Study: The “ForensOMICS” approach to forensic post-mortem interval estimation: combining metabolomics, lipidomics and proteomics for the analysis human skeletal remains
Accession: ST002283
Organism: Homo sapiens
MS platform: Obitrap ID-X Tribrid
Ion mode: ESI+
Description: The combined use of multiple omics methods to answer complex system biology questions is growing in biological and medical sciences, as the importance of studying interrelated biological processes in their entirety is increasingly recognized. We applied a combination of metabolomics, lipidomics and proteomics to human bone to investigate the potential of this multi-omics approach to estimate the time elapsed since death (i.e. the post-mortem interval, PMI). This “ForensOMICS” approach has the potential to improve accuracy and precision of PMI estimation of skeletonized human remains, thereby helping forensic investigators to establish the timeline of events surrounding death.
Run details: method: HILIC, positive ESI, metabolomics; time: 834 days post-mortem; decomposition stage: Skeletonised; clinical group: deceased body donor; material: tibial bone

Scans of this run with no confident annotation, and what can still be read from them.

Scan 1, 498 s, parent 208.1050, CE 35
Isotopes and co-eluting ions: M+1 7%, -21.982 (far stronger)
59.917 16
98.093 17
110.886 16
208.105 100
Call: Composition C8H15N3NaO2+; not identified further. This ion alone may not settle the call.

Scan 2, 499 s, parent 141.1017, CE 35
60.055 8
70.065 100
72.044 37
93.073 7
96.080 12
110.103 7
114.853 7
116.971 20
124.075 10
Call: Ion C7H13N2O+, likely [M+H]+ of C7H12N2O; structure open. The spectrum may be mixed.
Peaks:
  70.065 C4H8N+
  72.044 C3H6NO+
  96.080 C6H10N+
  124.075 C7H10NO+
Candidates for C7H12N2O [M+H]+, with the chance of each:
  N-pyrrolidin-2-ylprop-2-enamide, C=CC(=O)NC1CCCN1, p=11%
  something else, p=89%

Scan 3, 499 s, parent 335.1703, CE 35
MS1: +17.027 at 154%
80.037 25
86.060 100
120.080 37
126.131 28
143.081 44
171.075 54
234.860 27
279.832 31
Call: Tentative composition C16H23N4O4+.
Peaks:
  80.037 C4H4N2+•
  86.060 C4H8NO+
  120.080 C8H10N+
  143.081 C6H11N2O2+
  171.075 C7H11N2O3+
Candidates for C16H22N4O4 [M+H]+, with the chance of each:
  CC(=O)NC(C)C(=O)NCC(=O)NC(Cc1ccccc1)C(N)=O, p=12%
  CC(=O)NC(CCC(N)=O)C(=O)NC(Cc1ccccc1)C(N)=O, p=4%
  something else, p=84%

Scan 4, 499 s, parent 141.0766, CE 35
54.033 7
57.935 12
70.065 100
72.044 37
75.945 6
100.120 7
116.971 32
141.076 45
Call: Tentative composition C5H9N4O+.
Peaks:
  54.033 C3H4N+
  70.065 C4H8N+
  72.044 C3H6NO+
  141.076 precursor

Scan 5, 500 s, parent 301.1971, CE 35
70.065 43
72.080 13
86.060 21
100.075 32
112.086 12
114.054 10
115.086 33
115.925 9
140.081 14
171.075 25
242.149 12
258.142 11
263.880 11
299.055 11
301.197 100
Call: Ion C12H25N6O3+, likely [M+H]+ of C12H24N6O3; structure open. A better scan would help confirm this.
Peaks:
  70.065 C4H8N+
  72.080 C4H10N+
  86.060 C4H8NO+
  100.075 C5H10NO+
  112.086 C5H10N3+
  114.054 C5H8NO2+
  115.086 C5H11N2O+
  140.081 C6H10N3O+
  171.075 C7H11N2O3+
  242.149 C11H20N3O3+
  258.142 C9H18N6O3+•
  301.197 precursor

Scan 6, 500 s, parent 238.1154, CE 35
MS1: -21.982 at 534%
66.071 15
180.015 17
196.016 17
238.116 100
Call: Composition C9H17N3NaO3+; not identified further. This ion alone may not settle the call.

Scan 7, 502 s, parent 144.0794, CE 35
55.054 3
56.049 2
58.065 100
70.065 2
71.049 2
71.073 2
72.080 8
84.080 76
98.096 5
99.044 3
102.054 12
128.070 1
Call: Unassigned. The spectrum may be mixed.

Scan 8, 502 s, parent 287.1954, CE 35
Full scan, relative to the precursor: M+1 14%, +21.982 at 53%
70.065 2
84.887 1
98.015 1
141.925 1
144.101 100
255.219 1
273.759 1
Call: Tentative composition C14H27N2O4+. Class: Carboxylic acids and derivatives.
Peaks:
  144.101 C7H14NO2+

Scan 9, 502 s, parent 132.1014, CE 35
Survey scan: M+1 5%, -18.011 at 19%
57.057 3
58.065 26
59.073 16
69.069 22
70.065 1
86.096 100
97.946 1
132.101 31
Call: Tentatively Isoleucine, CCC(C)C(N)C(=O)O or a related isomer (C6H13NO2, [M+H]+). Class: Carboxylic acids and derivatives.
Peaks:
  58.065 C3H8N+
  69.069 C5H9+
  86.096 C5H12N+
  132.101 precursor
Candidates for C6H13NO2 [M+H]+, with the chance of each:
  Isoleucine, CCC(C)C(N)C(=O)O, p=51%
  Leucine, CC(C)CC(N)C(=O)O, p=9%
  Norleucine, CCCCC(N)C(=O)O, p=3%
  something else, p=37%

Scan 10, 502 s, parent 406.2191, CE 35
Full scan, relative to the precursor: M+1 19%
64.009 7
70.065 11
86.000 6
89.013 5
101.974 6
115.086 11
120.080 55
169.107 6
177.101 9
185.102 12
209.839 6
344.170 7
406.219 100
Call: Not annotated.

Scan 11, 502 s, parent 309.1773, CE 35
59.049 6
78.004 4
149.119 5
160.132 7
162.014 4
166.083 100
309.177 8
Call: Tentative composition C14H26N2NaO4+. The spectrum may be mixed.
Peaks:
  59.049 C3H7O+
  160.132 C8H18NO2+
  166.083 C7H13NNaO2+
  309.177 precursor

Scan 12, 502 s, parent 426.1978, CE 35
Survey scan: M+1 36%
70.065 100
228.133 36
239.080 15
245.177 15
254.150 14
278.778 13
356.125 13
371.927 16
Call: Ranked ion formulas (unconfirmed): C21H29N3NaO5+ (score 0.13, explains 71%).

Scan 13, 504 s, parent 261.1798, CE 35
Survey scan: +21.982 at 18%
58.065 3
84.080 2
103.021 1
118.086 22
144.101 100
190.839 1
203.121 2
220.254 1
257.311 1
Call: Tentative composition C12H25N2O4+.
Peaks:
  118.086 C5H12NO2+
  144.101 C7H14NO2+

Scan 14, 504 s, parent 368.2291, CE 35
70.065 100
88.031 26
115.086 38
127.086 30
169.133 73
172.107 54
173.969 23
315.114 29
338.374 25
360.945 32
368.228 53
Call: No annotation.

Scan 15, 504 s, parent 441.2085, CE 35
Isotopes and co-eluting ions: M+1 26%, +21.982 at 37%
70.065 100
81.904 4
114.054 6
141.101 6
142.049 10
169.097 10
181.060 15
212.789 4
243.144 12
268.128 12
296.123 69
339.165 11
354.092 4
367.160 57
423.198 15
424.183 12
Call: Precursor loses H2O to 423.198. Ranked ion formulas (unconfirmed): C16H34N4O8P+ (score 0.34, explains 94%).
